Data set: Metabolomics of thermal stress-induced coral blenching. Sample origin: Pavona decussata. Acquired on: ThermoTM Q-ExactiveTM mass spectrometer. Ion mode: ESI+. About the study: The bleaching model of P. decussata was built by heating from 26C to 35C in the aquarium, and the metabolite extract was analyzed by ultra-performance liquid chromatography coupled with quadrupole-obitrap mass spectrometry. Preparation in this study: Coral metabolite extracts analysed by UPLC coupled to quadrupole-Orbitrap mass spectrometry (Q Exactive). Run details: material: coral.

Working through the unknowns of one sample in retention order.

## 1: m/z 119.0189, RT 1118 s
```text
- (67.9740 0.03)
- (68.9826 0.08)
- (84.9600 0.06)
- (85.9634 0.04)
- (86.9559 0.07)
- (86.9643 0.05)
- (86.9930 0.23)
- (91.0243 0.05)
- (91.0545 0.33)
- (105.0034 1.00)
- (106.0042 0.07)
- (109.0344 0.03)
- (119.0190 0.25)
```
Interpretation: Probably not a sample metabolite as such: magnesium adduct ion, MgC2H7O4+. (p = 0.97)

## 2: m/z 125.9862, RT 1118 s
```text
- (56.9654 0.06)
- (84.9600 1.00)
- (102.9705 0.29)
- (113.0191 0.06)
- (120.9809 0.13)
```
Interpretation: Probably not a sample metabolite as such: calcium adduct ion, CaC3H4NO2+. (p = 0.65)

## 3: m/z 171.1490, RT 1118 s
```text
- (55.0548 0.03) C4H7+
- (57.0703 0.02)
- (69.0704 0.06) C5H9+
- (71.0860 0.01)
- (72.0448 0.24) C3H6NO+ (C6H13N lost)
- (83.0858 0.09) C6H11+ (C3H8N2O lost)
- (84.9600 0.12)
- (89.0712 0.56) C3H9N2O+ (C6H10 lost)
- (97.1013 0.03) C7H13+ (C2H6N2O lost)
- (102.9703 0.03)
- (111.0806 0.02)
- (120.9808 0.02)
- (125.1323 0.02)
- (129.0699 0.02)
- (153.1273 0.01)
- (171.1490 1.00) C9H19N2O+ precursor
```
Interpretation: Tentatively 3-Cyclohexyl-1,1-dimethylurea, CN(C)C(=O)NC1CCCCC1 (C9H18N2O, [M+H]+). (p = 0.62).
Candidates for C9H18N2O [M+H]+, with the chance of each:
3-Cyclohexyl-1,1-dimethylurea, CN(C)C(=O)NC1CCCCC1, p=0.62
not listed, p=0.38

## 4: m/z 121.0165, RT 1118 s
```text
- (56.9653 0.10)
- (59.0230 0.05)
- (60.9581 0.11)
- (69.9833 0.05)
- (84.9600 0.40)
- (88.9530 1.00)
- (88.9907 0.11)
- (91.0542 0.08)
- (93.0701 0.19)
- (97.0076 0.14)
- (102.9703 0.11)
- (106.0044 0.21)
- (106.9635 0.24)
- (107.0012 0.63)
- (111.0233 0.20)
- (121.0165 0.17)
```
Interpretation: Mass differences fit CH4O to 88.9907. No confident formula. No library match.

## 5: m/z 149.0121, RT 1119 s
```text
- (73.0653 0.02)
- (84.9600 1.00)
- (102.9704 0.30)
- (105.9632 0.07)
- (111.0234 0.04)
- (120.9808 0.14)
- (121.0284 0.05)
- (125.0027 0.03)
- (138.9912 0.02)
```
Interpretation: Probably not a sample metabolite as such: calcium adduct ion, CaC3H9O4+. (p = 0.72)

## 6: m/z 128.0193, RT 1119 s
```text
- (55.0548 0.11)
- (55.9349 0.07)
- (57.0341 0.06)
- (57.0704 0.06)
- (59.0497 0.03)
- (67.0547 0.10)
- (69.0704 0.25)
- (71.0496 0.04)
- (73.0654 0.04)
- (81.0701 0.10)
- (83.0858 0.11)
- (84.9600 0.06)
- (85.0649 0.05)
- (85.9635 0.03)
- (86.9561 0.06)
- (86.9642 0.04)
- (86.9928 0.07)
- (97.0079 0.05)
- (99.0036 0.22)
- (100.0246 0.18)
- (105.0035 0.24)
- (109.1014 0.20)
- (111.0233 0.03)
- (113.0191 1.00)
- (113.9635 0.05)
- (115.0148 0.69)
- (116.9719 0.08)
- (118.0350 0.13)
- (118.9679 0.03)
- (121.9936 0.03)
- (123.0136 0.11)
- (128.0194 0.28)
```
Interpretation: Mass differences fit CO to 100.0246. No confident formula. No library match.

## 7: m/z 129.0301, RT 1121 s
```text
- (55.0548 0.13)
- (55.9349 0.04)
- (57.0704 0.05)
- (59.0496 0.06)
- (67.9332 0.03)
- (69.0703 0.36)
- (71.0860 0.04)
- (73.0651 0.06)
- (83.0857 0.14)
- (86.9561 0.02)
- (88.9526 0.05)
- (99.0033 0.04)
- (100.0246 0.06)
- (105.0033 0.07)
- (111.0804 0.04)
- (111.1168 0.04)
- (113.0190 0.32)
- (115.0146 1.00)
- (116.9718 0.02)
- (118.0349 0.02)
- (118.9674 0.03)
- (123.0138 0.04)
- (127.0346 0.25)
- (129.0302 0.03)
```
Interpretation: No confident formula. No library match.

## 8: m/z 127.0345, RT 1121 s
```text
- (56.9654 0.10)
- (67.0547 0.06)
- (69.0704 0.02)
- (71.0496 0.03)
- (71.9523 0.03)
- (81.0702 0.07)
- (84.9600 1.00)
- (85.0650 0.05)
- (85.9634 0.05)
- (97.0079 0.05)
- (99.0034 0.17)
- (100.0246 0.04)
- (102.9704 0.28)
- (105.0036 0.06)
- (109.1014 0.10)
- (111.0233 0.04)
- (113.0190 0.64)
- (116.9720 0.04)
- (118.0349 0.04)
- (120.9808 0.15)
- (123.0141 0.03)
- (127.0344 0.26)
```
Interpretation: Mass differences fit C2H4 to 99.0034. Low-mass fragments fit 67.0547 C5H7+. No confident formula. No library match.

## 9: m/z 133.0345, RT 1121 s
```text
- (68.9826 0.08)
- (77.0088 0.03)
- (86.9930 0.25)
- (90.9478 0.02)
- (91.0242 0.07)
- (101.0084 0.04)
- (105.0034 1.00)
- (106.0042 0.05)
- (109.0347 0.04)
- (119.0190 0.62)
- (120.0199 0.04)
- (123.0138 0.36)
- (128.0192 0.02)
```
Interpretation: Probably not a sample metabolite as such: magnesium adduct ion, MgC3H9O4+. (p = 0.97)

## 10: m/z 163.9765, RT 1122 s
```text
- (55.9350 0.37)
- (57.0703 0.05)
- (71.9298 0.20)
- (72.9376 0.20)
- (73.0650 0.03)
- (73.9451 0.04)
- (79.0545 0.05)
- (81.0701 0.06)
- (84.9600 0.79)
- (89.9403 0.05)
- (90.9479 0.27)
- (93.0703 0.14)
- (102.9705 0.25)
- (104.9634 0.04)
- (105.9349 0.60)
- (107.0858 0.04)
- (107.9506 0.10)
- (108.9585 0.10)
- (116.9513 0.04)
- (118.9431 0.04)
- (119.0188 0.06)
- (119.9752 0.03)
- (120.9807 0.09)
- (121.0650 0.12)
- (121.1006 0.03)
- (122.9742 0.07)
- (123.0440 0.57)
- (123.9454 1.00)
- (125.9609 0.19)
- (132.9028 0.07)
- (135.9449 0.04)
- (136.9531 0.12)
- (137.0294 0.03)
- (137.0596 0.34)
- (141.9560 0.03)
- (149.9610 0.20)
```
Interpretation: Likely inorganic or metal-containing ion. (p = 0.80)

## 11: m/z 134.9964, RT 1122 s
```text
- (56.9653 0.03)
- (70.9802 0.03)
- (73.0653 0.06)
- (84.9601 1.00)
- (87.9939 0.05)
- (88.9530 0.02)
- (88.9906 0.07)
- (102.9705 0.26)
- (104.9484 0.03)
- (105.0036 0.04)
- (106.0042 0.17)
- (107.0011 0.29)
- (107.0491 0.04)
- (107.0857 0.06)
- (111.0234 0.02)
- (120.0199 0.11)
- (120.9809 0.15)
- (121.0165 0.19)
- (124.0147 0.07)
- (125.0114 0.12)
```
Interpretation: Likely metal adduct ion. (p = 0.83)

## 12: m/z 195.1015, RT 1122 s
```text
- (57.0342 0.06) C3H5O+
- (57.0704 0.10) C4H9+
- (71.0860 0.30) C5H11+
- (84.9599 0.28)
- (89.0598 0.08)
- (95.0495 0.41) C6H7O+
- (99.0804 0.18) C6H11O+ (C5H4O2 lost)
- (109.1191 0.05)
- (109.9590 0.11)
- (123.0805 0.08) C8H11O+ (C3H4O2 lost)
- (135.0440 0.10) C8H7O2+ (C3H8O lost)
- (149.0601 0.16) C9H9O2+ (C2H6O lost)
- (149.9607 0.09)
- (163.0390 0.26)
- (167.0701 1.00) C9H11O3+ (C2H4 lost)
- (167.9717 0.11)
- (177.1638 0.15)
- (195.1014 0.26) C11H15O3+ precursor
```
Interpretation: Likely formula C11H14O3 ([M+H]+, ion C11H15O3+). (p = 0.84)

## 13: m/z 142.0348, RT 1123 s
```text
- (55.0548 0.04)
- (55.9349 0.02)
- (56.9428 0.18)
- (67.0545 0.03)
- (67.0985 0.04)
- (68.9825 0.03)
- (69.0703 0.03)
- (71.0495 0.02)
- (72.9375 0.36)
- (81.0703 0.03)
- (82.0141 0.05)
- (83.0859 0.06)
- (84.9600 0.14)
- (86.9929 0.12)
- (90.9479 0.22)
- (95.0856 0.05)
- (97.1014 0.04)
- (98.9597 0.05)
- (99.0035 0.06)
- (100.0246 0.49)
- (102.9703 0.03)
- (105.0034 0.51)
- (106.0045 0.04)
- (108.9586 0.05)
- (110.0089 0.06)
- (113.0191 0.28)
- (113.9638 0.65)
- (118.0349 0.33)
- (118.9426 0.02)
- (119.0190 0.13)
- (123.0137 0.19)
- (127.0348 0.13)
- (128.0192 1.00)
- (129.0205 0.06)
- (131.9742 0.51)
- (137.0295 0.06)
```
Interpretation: Mass differences fit C2H2O to 100.0246. No confident formula. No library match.

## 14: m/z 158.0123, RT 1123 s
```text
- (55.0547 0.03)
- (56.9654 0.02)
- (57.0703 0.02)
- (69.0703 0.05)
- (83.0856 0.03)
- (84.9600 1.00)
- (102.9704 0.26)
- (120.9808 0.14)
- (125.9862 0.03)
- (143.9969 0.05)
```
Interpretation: Probably not a sample metabolite as such: calcium adduct ion, CaC4H8NO3+. (p = 0.67)

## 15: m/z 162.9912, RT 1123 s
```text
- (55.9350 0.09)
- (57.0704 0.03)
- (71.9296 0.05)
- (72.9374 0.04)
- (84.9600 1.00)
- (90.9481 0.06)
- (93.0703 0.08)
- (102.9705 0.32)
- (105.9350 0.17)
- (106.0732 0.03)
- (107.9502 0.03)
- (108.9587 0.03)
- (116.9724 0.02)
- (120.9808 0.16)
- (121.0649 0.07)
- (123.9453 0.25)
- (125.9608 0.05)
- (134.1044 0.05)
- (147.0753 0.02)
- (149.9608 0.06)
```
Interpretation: Likely inorganic or metal-containing ion. (p = 0.80)
